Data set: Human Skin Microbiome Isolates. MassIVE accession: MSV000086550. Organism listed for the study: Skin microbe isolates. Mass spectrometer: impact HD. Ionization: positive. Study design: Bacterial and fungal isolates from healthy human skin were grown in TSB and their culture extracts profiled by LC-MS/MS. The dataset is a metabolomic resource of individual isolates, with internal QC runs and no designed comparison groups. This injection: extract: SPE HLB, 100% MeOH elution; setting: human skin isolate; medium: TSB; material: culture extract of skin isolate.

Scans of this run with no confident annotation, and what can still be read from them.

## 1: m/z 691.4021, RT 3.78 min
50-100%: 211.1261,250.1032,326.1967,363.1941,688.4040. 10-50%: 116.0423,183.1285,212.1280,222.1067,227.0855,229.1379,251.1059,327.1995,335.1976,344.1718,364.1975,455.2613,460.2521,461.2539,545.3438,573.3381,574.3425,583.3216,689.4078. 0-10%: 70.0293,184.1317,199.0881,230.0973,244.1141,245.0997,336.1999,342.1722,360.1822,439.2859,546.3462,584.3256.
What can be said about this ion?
Losses from the precursor: C6H10O4 to 545.3438. Low-mass fragments fit 70.0293 C3H4NO+.

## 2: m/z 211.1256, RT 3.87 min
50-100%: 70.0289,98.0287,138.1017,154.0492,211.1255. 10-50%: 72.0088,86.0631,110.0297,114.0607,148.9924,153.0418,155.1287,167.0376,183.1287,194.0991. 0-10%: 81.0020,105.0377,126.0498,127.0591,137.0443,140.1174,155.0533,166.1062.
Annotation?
Losses from the precursor: NH3 to 194.0991.

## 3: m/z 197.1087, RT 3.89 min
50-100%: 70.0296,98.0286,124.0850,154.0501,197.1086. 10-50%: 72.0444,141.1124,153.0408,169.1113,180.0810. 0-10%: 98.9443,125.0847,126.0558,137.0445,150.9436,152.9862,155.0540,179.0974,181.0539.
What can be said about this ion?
Losses from the precursor: NH3 to 180.0810.

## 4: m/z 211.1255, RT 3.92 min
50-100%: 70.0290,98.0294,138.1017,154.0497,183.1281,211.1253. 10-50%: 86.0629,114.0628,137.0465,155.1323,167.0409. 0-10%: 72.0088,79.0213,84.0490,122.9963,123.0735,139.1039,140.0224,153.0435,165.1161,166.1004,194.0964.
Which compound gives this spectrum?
Unassigned.

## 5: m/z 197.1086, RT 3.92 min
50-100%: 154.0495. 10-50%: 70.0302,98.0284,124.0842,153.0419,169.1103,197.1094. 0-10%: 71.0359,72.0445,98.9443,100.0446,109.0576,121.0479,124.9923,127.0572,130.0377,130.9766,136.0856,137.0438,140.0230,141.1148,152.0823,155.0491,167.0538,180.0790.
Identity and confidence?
No confident match or formula.

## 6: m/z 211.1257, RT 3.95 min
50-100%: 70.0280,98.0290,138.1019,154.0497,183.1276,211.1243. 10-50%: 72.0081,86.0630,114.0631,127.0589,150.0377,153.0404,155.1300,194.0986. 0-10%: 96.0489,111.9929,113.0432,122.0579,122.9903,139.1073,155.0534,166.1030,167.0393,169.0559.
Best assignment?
Losses from the precursor: NH3 to 194.0986.

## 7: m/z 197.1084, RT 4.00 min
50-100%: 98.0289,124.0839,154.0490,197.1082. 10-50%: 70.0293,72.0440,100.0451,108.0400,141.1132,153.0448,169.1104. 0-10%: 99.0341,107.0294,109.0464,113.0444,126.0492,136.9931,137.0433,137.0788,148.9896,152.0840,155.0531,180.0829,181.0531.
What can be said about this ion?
Unassigned.

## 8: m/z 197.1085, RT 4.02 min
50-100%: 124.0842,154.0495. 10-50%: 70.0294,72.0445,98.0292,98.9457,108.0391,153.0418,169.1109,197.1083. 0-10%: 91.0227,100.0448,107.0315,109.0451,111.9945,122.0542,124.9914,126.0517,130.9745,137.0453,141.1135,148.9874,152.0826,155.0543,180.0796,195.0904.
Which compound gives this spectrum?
Not annotated.

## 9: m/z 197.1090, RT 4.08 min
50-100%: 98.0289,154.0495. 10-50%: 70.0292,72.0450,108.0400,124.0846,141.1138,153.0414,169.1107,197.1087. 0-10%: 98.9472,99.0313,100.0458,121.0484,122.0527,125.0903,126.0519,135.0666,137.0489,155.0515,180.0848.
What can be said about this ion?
No annotation.

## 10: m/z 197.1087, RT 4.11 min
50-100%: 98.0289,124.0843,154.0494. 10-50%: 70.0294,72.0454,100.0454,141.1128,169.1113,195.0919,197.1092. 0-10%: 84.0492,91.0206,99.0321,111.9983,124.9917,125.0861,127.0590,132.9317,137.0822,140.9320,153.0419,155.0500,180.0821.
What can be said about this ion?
No annotation.

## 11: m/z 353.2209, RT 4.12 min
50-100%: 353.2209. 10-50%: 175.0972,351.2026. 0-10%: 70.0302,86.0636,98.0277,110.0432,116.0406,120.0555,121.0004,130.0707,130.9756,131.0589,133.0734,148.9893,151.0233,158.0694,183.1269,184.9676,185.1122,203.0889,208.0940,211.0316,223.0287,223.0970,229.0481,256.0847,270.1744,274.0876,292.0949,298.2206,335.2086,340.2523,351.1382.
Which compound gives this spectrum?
Losses from the precursor: H2O to 335.2086. Low-mass fragments fit 120.0555 C6H6N3+.

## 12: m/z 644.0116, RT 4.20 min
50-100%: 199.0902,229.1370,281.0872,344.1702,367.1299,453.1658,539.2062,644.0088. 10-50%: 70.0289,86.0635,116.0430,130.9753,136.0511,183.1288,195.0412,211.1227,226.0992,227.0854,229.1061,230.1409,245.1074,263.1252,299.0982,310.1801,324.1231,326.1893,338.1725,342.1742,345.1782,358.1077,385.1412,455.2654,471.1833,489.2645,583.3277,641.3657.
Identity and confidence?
Low-mass fragments fit 70.0289 C3H4NO+.

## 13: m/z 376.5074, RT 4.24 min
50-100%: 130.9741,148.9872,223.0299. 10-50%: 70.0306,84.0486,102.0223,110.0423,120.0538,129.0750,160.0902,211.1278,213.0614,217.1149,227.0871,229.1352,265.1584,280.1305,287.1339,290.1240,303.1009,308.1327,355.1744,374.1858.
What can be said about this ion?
Reads as inorganic or metal-containing ion. A better scan would help confirm this.

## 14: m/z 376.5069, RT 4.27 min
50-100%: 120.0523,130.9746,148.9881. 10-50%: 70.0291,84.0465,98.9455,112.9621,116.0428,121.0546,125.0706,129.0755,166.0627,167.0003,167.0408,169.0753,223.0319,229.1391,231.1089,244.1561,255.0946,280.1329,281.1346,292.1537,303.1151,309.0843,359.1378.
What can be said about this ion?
Reads as inorganic or metal-containing ion. A better scan would help confirm this.

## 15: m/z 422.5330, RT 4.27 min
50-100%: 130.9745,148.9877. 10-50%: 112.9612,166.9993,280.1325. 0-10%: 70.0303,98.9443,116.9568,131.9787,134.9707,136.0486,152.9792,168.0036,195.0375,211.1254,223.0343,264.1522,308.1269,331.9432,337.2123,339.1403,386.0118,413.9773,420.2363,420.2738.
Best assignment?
Reads as inorganic or metal-containing ion.

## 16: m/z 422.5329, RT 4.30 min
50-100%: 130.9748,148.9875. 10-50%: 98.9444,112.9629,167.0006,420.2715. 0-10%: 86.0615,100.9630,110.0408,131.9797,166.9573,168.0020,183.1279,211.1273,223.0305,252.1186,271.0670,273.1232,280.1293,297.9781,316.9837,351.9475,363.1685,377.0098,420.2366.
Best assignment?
Reads as inorganic or metal-containing ion.
